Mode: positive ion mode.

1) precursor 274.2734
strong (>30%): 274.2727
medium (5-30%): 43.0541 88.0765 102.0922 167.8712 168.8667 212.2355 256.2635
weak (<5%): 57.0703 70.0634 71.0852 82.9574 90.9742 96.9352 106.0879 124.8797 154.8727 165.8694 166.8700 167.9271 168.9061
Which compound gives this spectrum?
The ion is C16H36NO2+.

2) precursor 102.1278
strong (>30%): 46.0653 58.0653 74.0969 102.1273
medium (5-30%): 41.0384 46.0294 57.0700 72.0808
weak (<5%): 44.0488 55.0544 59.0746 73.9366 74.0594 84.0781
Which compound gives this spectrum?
Likely Triethylamine, CCN(CC)CC (C6H15N, [M+H]+). Likely class: Organonitrogen compounds. Confidence 0.80.
Fragment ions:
  m/z 102.1273 C6H16N+ (precursor)
  m/z 74.0969 C4H12N+ (loss of C2H4)
  m/z 72.0808 C4H10N+ (loss of C2H6)
  m/z 58.0653 C3H8N+ (loss of C3H8)
  m/z 57.0700 C4H9+ (loss of C2H7N)
  m/z 46.0653 C2H8N+ (loss of C4H8)
  m/z 44.0488 C2H6N+ (loss of C4H10)
  m/z 41.0384 C3H5+ (loss of C3H11N)
Possible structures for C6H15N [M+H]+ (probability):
  Triethylamine, CCN(CC)CC (80%)
  something else (20%)

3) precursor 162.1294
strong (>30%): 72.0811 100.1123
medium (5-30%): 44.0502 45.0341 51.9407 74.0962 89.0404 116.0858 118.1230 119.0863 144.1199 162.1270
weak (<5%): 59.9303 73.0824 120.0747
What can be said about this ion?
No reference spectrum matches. No confident formula. Small ions: 119.0863 C9H11+, 100.1123 C6H14N+, 74.0962 C4H12N+, 44.0502 C2H6N+.

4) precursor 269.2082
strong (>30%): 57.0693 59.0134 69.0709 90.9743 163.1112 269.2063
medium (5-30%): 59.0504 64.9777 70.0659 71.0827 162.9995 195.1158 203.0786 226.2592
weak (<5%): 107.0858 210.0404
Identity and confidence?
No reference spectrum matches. No confident formula. Small ions: 59.0134 C2H3O2+, 57.0693 C4H9+.

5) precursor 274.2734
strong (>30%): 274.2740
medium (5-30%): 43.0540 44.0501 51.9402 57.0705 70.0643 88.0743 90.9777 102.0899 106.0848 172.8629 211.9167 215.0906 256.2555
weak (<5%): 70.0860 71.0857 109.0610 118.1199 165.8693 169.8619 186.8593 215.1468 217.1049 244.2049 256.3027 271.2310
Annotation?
Likely formula C16H35NO2 ([M+H]+, ion C16H36NO2+).

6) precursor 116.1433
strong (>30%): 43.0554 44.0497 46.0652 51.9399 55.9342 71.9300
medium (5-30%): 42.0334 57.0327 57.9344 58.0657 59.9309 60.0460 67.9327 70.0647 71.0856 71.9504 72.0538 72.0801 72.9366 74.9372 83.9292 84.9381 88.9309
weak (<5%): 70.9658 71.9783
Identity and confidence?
Likely formula C7H17N ([M+H]+, ion C7H18N+). Some main peaks are unassigned, so the spectrum may be mixed.

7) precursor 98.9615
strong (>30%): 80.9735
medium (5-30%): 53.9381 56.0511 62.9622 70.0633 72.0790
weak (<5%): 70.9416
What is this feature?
Likely inorganic or metal-containing ion. Confidence 0.80.

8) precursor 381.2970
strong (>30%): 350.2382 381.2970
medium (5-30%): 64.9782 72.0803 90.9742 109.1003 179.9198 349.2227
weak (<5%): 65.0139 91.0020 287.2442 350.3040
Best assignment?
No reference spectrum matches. No confident formula. Small ions: 109.1003 C8H13+, 72.0803 C4H10N+.

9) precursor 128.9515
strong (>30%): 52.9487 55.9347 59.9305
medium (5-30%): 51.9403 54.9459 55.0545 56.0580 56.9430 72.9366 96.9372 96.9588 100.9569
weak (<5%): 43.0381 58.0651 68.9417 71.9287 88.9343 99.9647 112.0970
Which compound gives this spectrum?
Likely inorganic or metal-containing ion. Confidence 0.80.

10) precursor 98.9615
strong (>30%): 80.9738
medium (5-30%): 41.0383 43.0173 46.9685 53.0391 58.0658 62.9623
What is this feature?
Likely inorganic or metal-containing ion. Confidence 0.80.

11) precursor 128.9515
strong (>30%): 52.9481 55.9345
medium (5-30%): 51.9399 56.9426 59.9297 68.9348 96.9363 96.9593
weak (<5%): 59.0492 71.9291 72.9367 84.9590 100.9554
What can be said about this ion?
Likely inorganic or metal-containing ion. Confidence 0.80.

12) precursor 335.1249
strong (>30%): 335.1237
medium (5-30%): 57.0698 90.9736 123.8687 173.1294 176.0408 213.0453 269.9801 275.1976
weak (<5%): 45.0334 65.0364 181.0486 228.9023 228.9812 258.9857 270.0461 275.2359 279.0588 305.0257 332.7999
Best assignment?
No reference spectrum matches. No confident formula. Small ions: 57.0698 C4H9+, 45.0334 C2H5O+.

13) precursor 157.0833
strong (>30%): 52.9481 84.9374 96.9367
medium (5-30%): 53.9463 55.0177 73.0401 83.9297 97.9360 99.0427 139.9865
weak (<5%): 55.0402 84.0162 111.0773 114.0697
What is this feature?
Likely inorganic or metal-containing ion. Confidence 0.80.

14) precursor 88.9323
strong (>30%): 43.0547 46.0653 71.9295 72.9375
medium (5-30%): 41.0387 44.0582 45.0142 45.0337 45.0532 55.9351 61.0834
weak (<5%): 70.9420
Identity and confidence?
Reads as iron adduct ion (FeHO2+). Confidence 0.97.

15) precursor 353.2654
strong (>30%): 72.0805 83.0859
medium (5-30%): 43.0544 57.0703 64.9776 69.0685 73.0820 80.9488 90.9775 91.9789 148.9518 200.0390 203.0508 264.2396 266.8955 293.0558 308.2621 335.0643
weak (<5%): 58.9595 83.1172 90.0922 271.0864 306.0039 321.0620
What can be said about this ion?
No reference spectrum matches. No confident formula. Small ions: 83.0859 C6H11+, 72.0805 C4H10N+, 57.0703 C4H9+, 43.0544 C3H7+.

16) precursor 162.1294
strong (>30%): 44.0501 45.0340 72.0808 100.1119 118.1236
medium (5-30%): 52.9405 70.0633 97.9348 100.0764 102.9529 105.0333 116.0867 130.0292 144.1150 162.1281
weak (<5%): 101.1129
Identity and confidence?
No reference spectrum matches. No confident formula. Neutral losses: C2H6O to 116.0867. Small ions: 100.1119 C6H14N+, 72.0808 C4H10N+, 44.0501 C2H6N+.

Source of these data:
Source: Homo sapiens
Instrument: 6545 Q-TOF LC/MS
Study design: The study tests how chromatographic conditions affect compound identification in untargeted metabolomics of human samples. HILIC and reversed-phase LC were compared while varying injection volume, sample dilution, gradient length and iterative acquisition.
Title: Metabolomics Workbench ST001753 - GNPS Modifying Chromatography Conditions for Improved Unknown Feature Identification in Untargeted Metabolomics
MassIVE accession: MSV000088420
